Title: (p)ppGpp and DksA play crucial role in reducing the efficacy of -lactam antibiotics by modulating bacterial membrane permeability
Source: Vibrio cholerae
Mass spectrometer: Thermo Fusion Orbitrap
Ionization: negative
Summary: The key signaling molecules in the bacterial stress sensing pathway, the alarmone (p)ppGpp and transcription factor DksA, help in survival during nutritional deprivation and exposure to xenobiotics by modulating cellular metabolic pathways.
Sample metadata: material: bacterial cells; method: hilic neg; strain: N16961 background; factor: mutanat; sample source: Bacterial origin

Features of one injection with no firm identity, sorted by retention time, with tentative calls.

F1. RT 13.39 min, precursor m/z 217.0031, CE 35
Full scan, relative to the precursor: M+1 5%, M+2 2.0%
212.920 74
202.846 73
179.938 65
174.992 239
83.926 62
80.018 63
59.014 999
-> Formula candidates: C4H11O6P2-, score 0.21; C5H5N4O4S-, score 0.16. Neutral losses: C2H2O to 174.992.

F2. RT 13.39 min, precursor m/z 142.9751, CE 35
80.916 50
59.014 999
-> Best ion formula, uncertain: C2H4ClO5-. Another ion of the same compound would help confirm this. The spectrum may be mixed.

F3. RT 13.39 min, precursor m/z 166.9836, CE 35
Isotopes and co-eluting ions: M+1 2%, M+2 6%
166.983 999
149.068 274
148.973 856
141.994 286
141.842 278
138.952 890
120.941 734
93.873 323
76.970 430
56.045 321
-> Likely inorganic or metal-containing ion.

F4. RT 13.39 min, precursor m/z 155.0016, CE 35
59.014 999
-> Best ion formula, uncertain: C3H7O5S-. The call may need more than this one scan.
Fragment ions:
- 59.014 = C2H3O2-
Possible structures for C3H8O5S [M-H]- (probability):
- LLQ, O=S(=O)(O)CC(O)CO, p=45%
- 2,2-dihydroxypropane-1-sulfonic acid, CC(O)(O)CS(=O)(=O)O, p=3%
- other, p=52%

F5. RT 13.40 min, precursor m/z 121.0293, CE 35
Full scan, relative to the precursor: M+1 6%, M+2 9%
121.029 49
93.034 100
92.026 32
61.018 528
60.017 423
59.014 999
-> Likely formula C7H6O2 ([M-H]-, ion C7H5O2-).

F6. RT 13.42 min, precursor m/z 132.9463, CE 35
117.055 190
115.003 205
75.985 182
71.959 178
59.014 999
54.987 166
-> Unassigned.

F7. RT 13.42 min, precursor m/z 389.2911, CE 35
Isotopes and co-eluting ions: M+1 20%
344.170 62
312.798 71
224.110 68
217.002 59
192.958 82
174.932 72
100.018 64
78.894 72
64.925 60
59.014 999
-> Best ion formula, uncertain: C21H41O6-.
Fragment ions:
- 59.014 = C2H3O2-

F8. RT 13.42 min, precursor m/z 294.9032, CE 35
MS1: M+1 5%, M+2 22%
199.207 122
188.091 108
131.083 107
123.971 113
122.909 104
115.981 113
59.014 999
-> Probably not a sample metabolite as such: salt cluster ion, C4H6O8ClK2-. A better scan would help confirm this.

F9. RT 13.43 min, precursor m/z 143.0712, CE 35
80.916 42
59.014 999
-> Likely formula C7H12O3 ([M-H]-, ion C7H11O3-). The spectrum may be mixed.
Fragment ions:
- 59.014 = C2H3O2-

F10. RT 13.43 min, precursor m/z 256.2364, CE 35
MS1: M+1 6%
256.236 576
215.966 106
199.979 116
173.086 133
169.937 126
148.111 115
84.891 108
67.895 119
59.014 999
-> Composition C16H31O2-; not identified further. The selected precursor is its M+1 isotope peak.

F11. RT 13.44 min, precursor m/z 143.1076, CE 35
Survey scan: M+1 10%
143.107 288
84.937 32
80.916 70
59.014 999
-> Likely formula C8H16O2 ([M-H]-, ion C8H15O2-).
Fragment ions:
- 59.014 = C2H3O2-
- 143.107 = C8H15O2- (precursor)
Possible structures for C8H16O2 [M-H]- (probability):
- Hexyl acetate, CCCCCCOC(C)=O, p=25%
- other, p=75%

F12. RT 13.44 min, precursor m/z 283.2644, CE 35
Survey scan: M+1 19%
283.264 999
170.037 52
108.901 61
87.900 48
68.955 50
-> Best ion formula, uncertain: C18H35O2-.

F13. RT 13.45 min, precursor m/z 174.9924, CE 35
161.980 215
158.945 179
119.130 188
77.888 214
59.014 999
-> Unknown.

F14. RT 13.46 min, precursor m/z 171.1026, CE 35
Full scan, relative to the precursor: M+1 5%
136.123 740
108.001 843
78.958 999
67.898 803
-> Best ion formula, uncertain: C9H15O3-. Some main peaks are unassigned, so the spectrum may be mixed.

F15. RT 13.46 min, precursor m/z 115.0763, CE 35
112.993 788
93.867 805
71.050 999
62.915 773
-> Best ion formula, uncertain: C6H11O2-. Some main peaks are unassigned, so the spectrum may be mixed. The spectrum may be mixed.

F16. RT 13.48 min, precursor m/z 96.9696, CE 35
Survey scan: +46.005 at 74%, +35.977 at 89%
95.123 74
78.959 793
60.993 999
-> Best ion formula, uncertain: CH2ClO3-. A better scan would help confirm this.
Fragment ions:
- 60.993 = CHO3-
- 78.959 = CClO2-

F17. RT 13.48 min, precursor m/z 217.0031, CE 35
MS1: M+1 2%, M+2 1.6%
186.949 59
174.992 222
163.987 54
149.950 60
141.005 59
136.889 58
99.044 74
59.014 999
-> Neutral losses: C2H2O to 174.992.

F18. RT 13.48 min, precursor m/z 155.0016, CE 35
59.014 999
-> Best ion formula, uncertain: C3H7O5S-. The call may need more than this one scan.
Fragment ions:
- 59.014 = C2H3O2-
Possible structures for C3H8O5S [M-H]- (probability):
- LLQ, O=S(=O)(O)CC(O)CO, p=45%
- 2,2-dihydroxypropane-1-sulfonic acid, CC(O)(O)CS(=O)(=O)O, p=3%
- other, p=52%

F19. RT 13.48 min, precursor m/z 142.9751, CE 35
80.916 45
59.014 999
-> Best ion formula, uncertain: C2H4ClO5-. Another ion of the same compound would help confirm this. The spectrum may be mixed.

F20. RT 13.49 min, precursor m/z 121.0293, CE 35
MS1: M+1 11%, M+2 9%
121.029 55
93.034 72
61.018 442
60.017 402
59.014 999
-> Likely formula C7H6O2 ([M-H]-, ion C7H5O2-).

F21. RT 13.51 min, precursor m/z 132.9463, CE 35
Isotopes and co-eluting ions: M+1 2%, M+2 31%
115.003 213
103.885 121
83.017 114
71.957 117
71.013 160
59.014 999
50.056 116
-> Unassigned.

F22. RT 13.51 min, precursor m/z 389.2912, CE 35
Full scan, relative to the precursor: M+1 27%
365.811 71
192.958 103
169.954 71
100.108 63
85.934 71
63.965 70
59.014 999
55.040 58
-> Best ion formula, uncertain: C21H41O6-.
Fragment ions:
- 59.014 = C2H3O2-
